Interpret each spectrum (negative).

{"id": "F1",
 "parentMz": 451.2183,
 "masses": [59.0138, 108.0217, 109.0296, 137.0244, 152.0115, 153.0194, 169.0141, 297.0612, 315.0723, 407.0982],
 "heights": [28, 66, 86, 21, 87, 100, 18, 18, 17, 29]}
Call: Tentative composition C20H35O11-. Energy setting: 27.5.
Assigned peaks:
  59.0138: C2H3O2-
  108.0217: C6H4O2-•
  109.0296: C6H5O2-
  137.0244: C7H5O3-
  152.0115: C7H4O4-•
  153.0194: C7H5O4-
  169.0141: C7H5O5-

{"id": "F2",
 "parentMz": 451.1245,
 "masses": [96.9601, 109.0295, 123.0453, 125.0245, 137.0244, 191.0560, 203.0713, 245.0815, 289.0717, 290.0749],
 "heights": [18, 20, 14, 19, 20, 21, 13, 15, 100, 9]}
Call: [M-H]- of C21H24O11; a weak lead is Catechin 7-O-glucopyranoside, OCC1OC(Oc2cc(O)c3c(c2)OC(c2ccc(O)c(O)c2)C(O)C3)C(O)C(O)C1O or something close to it. Likely class: Flavonoids. Energy setting: 27.5.
Assigned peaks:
  109.0295: C6H5O2-
  123.0453: C7H7O2-
  125.0245: C6H5O3-
  137.0244: C7H5O3-
  191.0560: C7H11O6-
  203.0713: C12H11O3-
  245.0815: C14H13O4-
  289.0717: C15H13O6-
Structure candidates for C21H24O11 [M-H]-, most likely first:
  Catechin 7-O-glucopyranoside, OCC1OC(Oc2cc(O)c3c(c2)OC(c2ccc(O)c(O)c2)C(O)C3)C(O)C(O)C1O 38%
  Catechin-5-O-glucoside, OCC1OC(Oc2cc(O)cc3c2CC(O)C(c2ccc(O)c(O)c2)O3)C(O)C(O)C1O 14%
  not listed 48%

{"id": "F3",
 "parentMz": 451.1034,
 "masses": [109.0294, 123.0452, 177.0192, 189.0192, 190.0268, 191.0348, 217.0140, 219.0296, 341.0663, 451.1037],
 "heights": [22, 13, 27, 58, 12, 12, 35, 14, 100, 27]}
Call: Likely formula C24H20O9 ([M-H]-, ion C24H19O9-). Likely class: Flavonoids. Energy setting: 27.5.
Assigned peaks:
  109.0294: C6H5O2-
  123.0452: C7H7O2-
  177.0192: C9H5O4-
  190.0268: C10H6O4-•
  191.0348: C10H7O4-
  219.0296: C11H7O5-
  341.0663: C18H13O7-
  451.1037: C24H19O9- precursor
Structure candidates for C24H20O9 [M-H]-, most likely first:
  Cinchonain-Ib, O=C1CC(c2ccc(O)c(O)c2)c2c(cc(O)c3c2OC(c2ccc(O)c(O)c2)C(O)C3)O1 30%
  cinchonain Id, O=C1CC(c2ccc(O)c(O)c2)c2c(O)cc3c(c2O1)CC(O)C(c1ccc(O)c(O)c1)O3 21%
  O=C1CC(c2ccc(O)c(O)c2)c2c(cc3c(c2O)CC(O)C(c2ccc(O)c(O)c2)O3)O1 5%
  not listed 44%

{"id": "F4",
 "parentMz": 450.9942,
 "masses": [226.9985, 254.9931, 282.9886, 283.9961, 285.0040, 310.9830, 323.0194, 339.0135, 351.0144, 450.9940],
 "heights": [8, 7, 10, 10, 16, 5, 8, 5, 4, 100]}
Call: Tentative composition C21H7O12-. Energy setting: 27.5.

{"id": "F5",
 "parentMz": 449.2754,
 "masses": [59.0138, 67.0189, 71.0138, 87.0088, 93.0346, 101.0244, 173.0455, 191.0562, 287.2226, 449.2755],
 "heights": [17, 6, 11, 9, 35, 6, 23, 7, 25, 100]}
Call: Mass differences fit C6H10O5 to 287.2226. By mass alone: 101.0244 C4H5O3-, 93.0346 C6H5O-, 87.0088 C3H3O3-, 71.0138 C3H3O2-, 67.0189 C4H3O-, 59.0138 C2H3O2-. Commonly read as 93.0346 (phenolate), though other structures fit. Energy setting: 27.5.

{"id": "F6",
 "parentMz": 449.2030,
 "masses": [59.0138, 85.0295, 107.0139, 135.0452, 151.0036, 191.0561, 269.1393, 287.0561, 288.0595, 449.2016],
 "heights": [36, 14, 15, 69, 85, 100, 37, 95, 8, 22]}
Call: Likely formula C20H34O11 ([M-H]-, ion C20H33O11-). Energy setting: 27.5.
Assigned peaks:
  59.0138: C2H3O2-
  85.0295: C4H5O2-
  135.0452: C8H7O2-
  191.0561: C7H11O6-
  269.1393: C14H21O5-
  449.2016: C20H33O11- precursor

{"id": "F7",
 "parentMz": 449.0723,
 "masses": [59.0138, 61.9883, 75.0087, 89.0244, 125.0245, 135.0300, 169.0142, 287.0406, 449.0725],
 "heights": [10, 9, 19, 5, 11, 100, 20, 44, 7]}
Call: [M-H]- of C20H18O12; a weak lead is O=C(C=Cc1ccc(O)c(O)c1)OCC(O)C(OC(=O)c1cc(O)c(O)c(O)c1)C(=O)O or something close to it. Likely class: Cinnamic acids and derivatives. Energy setting: 27.5.
Assigned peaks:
  59.0138: C2H3O2-
  75.0087: C2H3O3-
  89.0244: C3H5O3-
  125.0245: C6H5O3-
  135.0300: C4H7O5-
  169.0142: C7H5O5-
  287.0406: C11H11O9-
  449.0725: C20H17O12- precursor
Structure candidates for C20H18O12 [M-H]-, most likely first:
  O=C(C=Cc1ccc(O)c(O)c1)OC(C(=O)O)C(O)COC(=O)c1cc(O)c(O)c(O)c1 21%
  O=C(C=Cc1ccc(O)c(O)c1)OCC(O)C(OC(=O)c1cc(O)c(O)c(O)c1)C(=O)O 12%
  O=C(C=Cc1ccc(O)c(O)c1)OC(COC(=O)c1cc(O)c(O)c(O)c1)C(O)C(=O)O 9%
  not listed 58%

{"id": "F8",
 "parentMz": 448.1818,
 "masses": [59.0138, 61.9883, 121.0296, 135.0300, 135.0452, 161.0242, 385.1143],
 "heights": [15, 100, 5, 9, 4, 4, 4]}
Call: Tentative formulas, best first: C19H30NO11- (92% of fragment height). Assuming C19H30NO11-: peaks explained: 385.1143 C17H21O10-, 161.0242 C9H5O3-, 135.0452 C8H7O2-, 135.0300 C4H7O5-, 121.0296 C7H5O2-, 59.0138 C2H3O2-. Energy setting: 27.5.

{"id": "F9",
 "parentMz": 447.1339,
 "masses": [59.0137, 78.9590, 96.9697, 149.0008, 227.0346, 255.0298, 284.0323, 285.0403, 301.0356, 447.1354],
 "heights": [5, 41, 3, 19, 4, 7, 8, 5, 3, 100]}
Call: Tentative composition C19H29O8P2-. Energy setting: 27.5.
Assigned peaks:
  59.0137: C2H3O2-
  78.9590: O3P-
  96.9697: H2O4P-
  149.0008: C4H6O4P-
  227.0346: C13H7O4-
  447.1354: C19H29O8P2- precursor
Structure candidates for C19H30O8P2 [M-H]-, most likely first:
  CC(C)(C)c1ccc(OP2(=O)OCC3(COP(=O)(O)OC3)CO2)c(C(C)(C)C)c1 47%
  not listed 53%

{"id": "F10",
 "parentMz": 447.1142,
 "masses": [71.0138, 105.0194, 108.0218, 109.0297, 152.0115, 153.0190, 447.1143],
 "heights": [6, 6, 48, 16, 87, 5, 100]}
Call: [M-H]- of C18H24O13; a weak lead is O=C(O)c1cc(OC2OC(CO)C(O)C(O)C2OC2OCC(O)(CO)C2O)ccc1O or something close to it. Likely class: Organooxygen compounds. Energy setting: 27.5.
Assigned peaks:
  71.0138: C3H3O2-
  105.0194: C3H5O4-
  108.0218: C6H4O2-•
  109.0297: C6H5O2-
  152.0115: C7H4O4-•
  153.0190: C7H5O4-
  447.1143: C18H23O13- precursor
Structure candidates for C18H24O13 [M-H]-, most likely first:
  O=C(O)c1cc(OC2OC(CO)C(O)C(O)C2OC2OCC(O)(CO)C2O)ccc1O 64%
  not listed 36%

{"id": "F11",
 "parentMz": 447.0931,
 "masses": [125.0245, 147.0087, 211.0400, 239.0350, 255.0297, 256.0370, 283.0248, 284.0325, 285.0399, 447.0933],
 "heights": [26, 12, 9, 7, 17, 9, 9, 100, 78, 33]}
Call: [M-H]- of C21H20O11; a weak lead is Luteolin-7-glucoside, O=c1cc(-c2ccc(O)c(O)c2)oc2cc(OC3OC(CO)C(O)C(O)C3O)cc(O)c12 or something close to it. Energy setting: 27.5.
Assigned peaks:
  125.0245: C6H5O3-
  211.0400: C13H7O3-
  284.0325: C15H8O6-•
  447.0933: C21H19O11- precursor

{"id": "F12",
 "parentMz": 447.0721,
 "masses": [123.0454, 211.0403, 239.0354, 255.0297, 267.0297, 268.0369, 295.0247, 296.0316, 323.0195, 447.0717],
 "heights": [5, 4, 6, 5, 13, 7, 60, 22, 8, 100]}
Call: Likely Mururin A, O=c1cc2oc3cc4c(c5oc(O)cc(c2cc1O)c35)CC(O)C(c1ccc(O)c(O)c1)O4 (C24H16O9, [M-H]-). Energy setting: 27.5.
Assigned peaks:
  211.0403: C13H7O3-
  447.0717: C24H15O9- precursor
Structure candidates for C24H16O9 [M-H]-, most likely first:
  Mururin A, O=c1cc2oc3cc4c(c5oc(O)cc(c2cc1O)c35)CC(O)C(c1ccc(O)c(O)c1)O4 74%
  not listed 26%

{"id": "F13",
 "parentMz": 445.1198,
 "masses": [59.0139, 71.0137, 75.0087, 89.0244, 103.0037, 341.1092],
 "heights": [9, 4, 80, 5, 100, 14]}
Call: Tentative formulas, best first: C28H17N2O4- (85% of fragment height); C16H21N4O11- (89% of fragment height). The first would be C28H18N2O4 as [M-H]-. Assuming C28H17N2O4-: main product ions: 341.1092 C25H13N2-, 103.0037 C3H3O4-, 75.0087 C2H3O3-, 71.0137 C3H3O2-, 59.0139 C2H3O2-. Energy setting: 27.5.

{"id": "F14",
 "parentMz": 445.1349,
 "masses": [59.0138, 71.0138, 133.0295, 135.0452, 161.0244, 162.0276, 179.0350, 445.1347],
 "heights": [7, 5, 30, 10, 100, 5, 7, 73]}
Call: [M-H]- of C19H26O12; a weak lead is O=C(C=Cc1ccc(O)c(O)c1)OCC1OC(OCC(O)C(O)CO)C(O)C(O)C1O or something close to it. Energy setting: 27.5.
Assigned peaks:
  59.0138: C2H3O2-
  71.0138: C3H3O2-
  133.0295: C8H5O2-
  135.0452: C8H7O2-
  161.0244: C9H5O3-
  179.0350: C9H7O4-
  445.1347: C19H25O12- precursor
Structure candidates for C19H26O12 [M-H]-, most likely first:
  O=C(C=Cc1ccc(O)c(O)c1)OCC1OC(OCC(O)C(O)CO)C(O)C(O)C1O 14%
  O=C(C=Cc1ccc(O)c(O)c1)OC1C(O)C(CO)OC(OCC(O)C(O)CO)C1O (in silico) 3%
  O=C(C=Cc1ccc(O)c(O)c1)OCC(O)C(O)COC1OC(CO)C(O)C(O)C1O (in silico) 3%
  not listed 80%

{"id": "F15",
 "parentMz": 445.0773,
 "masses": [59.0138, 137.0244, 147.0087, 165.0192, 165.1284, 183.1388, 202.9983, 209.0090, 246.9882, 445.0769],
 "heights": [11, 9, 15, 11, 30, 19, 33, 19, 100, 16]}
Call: Likely formula C21H18O11 ([M-H]-, ion C21H17O11-). Energy setting: 27.5.
Assigned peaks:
  59.0138: C2H3O2-
  137.0244: C7H5O3-
  165.0192: C8H5O4-
  209.0090: C9H5O6-
  445.0769: C21H17O11- precursor

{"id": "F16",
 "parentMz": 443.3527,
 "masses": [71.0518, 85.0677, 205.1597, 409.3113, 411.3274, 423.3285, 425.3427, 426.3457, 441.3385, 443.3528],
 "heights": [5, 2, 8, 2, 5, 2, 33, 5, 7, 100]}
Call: Likely formula C29H48O3 ([M-H]-, ion C29H47O3-). Energy setting: 27.5.
Assigned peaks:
  205.1597: C14H21O-
  409.3113: C28H41O2- (CH6O lost)
  411.3274: C28H43O2- (CH4O lost)
  425.3427: C29H45O2- (H2O lost)
  443.3528: C29H47O3- precursor

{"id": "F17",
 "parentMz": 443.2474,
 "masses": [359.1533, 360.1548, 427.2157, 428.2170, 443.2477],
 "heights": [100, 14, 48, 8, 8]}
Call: Tentative formulas, best first: C23H39O6S- (79% of fragment height); C26H36ClN2O2- (68% of fragment height). The first would be C23H40O6S as [M-H]-. Assuming C23H39O6S-: assigned ions: 427.2157 C22H35O6S-, 359.1533 C17H27O6S-. Energy setting: 27.5.

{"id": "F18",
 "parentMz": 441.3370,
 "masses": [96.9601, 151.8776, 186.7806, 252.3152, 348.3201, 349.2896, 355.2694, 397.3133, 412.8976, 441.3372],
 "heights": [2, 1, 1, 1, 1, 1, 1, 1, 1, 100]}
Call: Tentative composition C29H45O3-. Energy setting: 27.5.

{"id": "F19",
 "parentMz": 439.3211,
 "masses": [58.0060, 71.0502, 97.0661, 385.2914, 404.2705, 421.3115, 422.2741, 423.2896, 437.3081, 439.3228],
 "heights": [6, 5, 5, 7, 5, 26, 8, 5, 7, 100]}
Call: Tentative composition C29H43O3-. Energy setting: 27.5.
Assigned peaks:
  71.0502: C4H7O-
  97.0661: C6H9O-
  385.2914: C29H37- (3 H2O lost)
  421.3115: C29H41O2- (H2O lost)
  439.3228: C29H43O3- precursor

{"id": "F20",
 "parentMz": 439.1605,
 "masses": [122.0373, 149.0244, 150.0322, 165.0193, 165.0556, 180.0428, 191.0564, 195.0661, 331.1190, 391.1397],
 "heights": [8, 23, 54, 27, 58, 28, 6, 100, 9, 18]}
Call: Tentatively COc1cc(C(O)C(CO)Oc2c(OC)cc(C(O)C(O)CO)cc2OC)ccc1O (C21H28O10, [M-H]-). Energy setting: 27.5.
Assigned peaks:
  149.0244: C8H5O3-
  150.0322: C8H6O3-•
  165.0193: C8H5O4-
  165.0556: C9H9O3-
  180.0428: C9H8O4-•
  191.0564: C7H11O6-
  195.0661: C10H11O4-
  331.1190: C18H19O6-
  391.1397: C20H23O8- (CH4O2 lost)
Structure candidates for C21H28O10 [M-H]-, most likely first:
  COc1cc(C(O)C(CO)Oc2c(OC)cc(C(O)C(O)CO)cc2OC)ccc1O 64%
  not listed 36%

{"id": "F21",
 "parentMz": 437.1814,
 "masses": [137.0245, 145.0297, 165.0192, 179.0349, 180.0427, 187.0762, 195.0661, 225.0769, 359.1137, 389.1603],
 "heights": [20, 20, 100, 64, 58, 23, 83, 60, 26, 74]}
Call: [M-H]- of C22H30O9; a weak lead is COc1cc(C(O)C(CO)Oc2c(OC)cc(CCCO)cc2OC)cc(OC)c1O or something close to it. Energy setting: 27.5.
Assigned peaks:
  137.0245: C7H5O3-
  145.0297: C9H5O2-
  165.0192: C8H5O4-
  179.0349: C9H7O4-
  180.0427: C9H8O4-•
  187.0762: C12H11O2-
  195.0661: C10H11O4-
  225.0769: C11H13O5-
  359.1137: C19H19O7- (C3H10O2 lost)
  389.1603: C21H25O7- (CH4O2 lost)
Structure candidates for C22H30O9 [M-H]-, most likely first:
  COc1cc(C(O)C(CO)Oc2c(OC)cc(CCCO)cc2OC)cc(OC)c1O 41%
  not listed 59%

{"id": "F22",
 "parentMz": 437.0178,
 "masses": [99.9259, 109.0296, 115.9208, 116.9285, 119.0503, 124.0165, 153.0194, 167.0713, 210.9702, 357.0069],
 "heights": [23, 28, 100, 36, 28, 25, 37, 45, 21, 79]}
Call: By mass alone: 109.0296 C6H5O2-. Energy setting: 27.5.

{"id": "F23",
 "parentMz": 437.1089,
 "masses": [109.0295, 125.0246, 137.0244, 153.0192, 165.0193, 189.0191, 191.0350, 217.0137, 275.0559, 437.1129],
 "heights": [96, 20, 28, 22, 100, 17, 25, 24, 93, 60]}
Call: Mass differences fit C6H10O5 to 275.0559. By mass alone: 125.0246 C6H5O3-, 109.0295 C6H5O2-. Energy setting: 27.5.

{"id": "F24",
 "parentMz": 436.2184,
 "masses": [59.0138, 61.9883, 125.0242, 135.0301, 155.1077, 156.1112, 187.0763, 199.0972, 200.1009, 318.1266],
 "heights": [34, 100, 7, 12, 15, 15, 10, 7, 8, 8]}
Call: By mass alone: 155.1077 C9H15O2-, 125.0242 C6H5O3-, 59.0138 C2H3O2-. Energy setting: 27.5.

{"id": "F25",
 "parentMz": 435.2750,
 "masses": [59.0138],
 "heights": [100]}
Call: Tentative composition C25H39O6-. Energy setting: 27.5.
Assigned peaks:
  59.0138: C2H3O2-

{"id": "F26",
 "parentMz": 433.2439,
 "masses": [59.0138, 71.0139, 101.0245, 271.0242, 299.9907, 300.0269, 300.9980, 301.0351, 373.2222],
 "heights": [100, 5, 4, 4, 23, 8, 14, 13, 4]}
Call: Likely formula C21H38O9 ([M-H]-, ion C21H37O9-). Energy setting: 27.5.
Assigned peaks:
  59.0138: C2H3O2-
  71.0139: C3H3O2-
  101.0245: C4H5O3-

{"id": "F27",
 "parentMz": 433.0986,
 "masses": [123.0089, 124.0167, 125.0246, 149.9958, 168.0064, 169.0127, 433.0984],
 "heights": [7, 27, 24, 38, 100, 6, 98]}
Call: Tentative composition C17H21O13-. Energy setting: 27.5.
Assigned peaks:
  124.0167: C6H4O3-•
  125.0246: C6H5O3-
  168.0064: C7H4O5-•
  433.0984: C17H21O13- precursor

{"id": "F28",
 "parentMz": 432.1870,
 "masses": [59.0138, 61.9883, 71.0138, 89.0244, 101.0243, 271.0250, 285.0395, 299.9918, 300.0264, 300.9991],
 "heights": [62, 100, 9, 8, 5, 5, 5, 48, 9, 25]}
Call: By mass alone: 101.0243 C4H5O3-, 89.0244 C3H5O3-, 71.0138 C3H3O2-, 59.0138 C2H3O2-. Energy setting: 27.5.

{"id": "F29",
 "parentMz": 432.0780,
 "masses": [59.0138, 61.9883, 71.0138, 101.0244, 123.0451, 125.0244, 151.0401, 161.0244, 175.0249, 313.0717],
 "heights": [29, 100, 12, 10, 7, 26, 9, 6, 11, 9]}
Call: By mass alone: 125.0244 C6H5O3-, 123.0451 C7H7O2-, 101.0244 C4H5O3-, 71.0138 C3H3O2-, 59.0138 C2H3O2-. Energy setting: 27.5.

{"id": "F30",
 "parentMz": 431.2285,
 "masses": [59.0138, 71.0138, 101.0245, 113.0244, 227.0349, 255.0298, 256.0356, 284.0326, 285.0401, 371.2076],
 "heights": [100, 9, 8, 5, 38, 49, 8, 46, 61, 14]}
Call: Composition C21H35O9-; not identified further. Energy setting: 27.5.

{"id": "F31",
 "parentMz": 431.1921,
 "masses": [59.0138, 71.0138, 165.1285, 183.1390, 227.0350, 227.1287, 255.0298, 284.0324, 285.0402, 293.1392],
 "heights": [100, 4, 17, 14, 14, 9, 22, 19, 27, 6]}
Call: Likely formula C20H32O10 ([M-H]-, ion C20H31O10-). Energy setting: 27.5.
Assigned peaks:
  59.0138: C2H3O2-
  71.0138: C3H3O2-
  165.1285: C11H17O-
  183.1390: C11H19O2-
  227.0350: C13H7O4-
  227.1287: C12H19O4-
  293.1392: C16H21O5-

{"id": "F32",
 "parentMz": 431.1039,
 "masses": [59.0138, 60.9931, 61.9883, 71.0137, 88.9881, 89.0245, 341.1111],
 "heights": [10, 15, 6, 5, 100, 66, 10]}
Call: Tentative formulas, best first: C19H19N4O6S- (78% of fragment height). By mass alone: 89.0245 C3H5O3-, 59.0138 C2H3O2-. Commonly read as 89.0245 (lactate), though other structures fit. Energy setting: 27.5.

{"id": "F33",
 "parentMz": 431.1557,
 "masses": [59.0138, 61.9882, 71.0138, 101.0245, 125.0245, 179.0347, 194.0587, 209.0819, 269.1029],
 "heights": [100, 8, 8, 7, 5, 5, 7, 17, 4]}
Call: Likely Syringin, COc1cc(C=CCO)cc(OC)c1OC1OC(CO)C(O)C(O)C1O or a close isomer (C17H24O9, [M+CH3COO]-). Likely class: Organooxygen compounds. Energy setting: 27.5.
Assigned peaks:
  59.0138: C2H3O2-
  71.0138: C3H3O2-
  101.0245: C4H5O3-
  125.0245: C6H5O3-
  179.0347: C9H7O4-
  209.0819: C11H13O4-
  269.1029: C13H17O6-
Structure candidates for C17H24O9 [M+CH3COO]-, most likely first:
  Syringin, COc1cc(C=CCO)cc(OC)c1OC1OC(CO)C(O)C(O)C1O 71%
  COc1ccc(C=CCO)c(OC)c1OC1OC(CO)C(O)C(O)C1O 5%
  COc1cc(C=CCO)c(OC)c(OC2OC(CO)C(O)C(O)C2O)c1 4%
  not listed 20%

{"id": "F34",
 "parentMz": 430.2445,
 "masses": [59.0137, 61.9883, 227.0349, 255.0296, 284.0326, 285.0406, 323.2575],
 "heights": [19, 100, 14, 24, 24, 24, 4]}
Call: Tentative composition C21H36NO8-. Energy setting: 27.5.
Assigned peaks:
  59.0137: C2H3O2-
  227.0349: C13H7O4-

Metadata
Organism listed for the study: Rosa multiflora
Mass spectrometer: Q Exactive
Dataset: Reference metabolome of Rosa multiflora, several tissues, redundant spectra removed
